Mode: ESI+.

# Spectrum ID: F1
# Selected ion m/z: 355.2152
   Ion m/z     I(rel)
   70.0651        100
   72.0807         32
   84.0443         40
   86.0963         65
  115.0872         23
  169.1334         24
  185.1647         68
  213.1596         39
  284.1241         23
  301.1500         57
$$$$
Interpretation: Low-mass fragments fit 169.1334 C9H17N2O+, 86.0963 C5H12N+, 84.0443 C4H6NO+, 72.0807 C4H10N+, 70.0651 C4H8N+. No formula scored well. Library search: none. RT 256 s.

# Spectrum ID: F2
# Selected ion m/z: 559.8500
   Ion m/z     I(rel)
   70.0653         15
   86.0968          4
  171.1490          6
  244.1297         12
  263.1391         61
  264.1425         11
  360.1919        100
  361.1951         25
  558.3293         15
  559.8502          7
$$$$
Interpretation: Low-mass fragments fit 171.1490 C9H19N2O+, 70.0653 C4H8N+. No formula scored well. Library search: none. RT 272 s.

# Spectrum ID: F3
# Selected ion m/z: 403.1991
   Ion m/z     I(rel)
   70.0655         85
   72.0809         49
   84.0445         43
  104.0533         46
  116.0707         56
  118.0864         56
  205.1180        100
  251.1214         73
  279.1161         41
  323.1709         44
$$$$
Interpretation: Low-mass fragments fit 118.0864 C5H12NO2+, 116.0707 C5H10NO2+, 84.0445 C4H6NO+, 72.0809 C4H10N+, 70.0655 C4H8N+. No formula scored well. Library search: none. RT 274 s.

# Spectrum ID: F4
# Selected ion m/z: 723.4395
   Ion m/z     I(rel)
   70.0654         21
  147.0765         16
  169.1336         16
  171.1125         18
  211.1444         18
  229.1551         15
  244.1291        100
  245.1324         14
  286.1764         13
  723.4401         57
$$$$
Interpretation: Likely formula C34H58N8O9 ([M+H]+, ion C34H59N8O9+). A better scan would help confirm this. (p = 0.88). RT 284 s.

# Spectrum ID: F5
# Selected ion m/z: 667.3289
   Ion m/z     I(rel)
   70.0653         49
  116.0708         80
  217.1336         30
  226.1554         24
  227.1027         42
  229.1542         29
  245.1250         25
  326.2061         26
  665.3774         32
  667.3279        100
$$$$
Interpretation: Low-mass fragments fit 116.0708 C5H10NO2+, 70.0653 C4H8N+. No formula scored well. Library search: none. RT 335 s.

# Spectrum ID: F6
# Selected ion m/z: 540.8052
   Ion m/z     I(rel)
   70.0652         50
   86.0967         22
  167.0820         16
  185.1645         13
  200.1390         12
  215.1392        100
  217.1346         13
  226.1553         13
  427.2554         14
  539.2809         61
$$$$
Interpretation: Low-mass fragments fit 167.0820 C8H11N2O2+, 86.0967 C5H12N+, 70.0652 C4H8N+. No formula scored well. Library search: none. RT 336 s.

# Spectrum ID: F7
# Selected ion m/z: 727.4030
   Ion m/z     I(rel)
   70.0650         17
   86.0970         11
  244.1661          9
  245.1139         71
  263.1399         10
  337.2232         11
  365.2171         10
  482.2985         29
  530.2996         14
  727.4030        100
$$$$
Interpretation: Low-mass fragments fit 86.0970 C5H12N+, 70.0650 C4H8N+. No formula scored well. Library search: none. RT 345 s.

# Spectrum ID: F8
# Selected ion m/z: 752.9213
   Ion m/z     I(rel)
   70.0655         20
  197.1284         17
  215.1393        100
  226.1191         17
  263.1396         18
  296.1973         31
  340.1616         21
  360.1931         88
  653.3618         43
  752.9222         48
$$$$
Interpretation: Low-mass fragments fit 70.0655 C4H8N+. No formula scored well. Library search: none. RT 360 s.

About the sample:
Instrument: impact II
Study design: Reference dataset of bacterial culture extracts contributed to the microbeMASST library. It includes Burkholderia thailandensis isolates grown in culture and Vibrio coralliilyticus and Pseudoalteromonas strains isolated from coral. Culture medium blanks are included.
Preparation in this study: Ethyl acetate extraction of cultures (solid phase extraction C18 for Burkholderia); reverse phase C18 LC-MS on a Bruker impact II, positive electrospray; sulfadimethoxine internal standard.
Medium: LB
Run type: medium control
Extract: ethyl acetate (100%)
Material: LB culture medium
Repository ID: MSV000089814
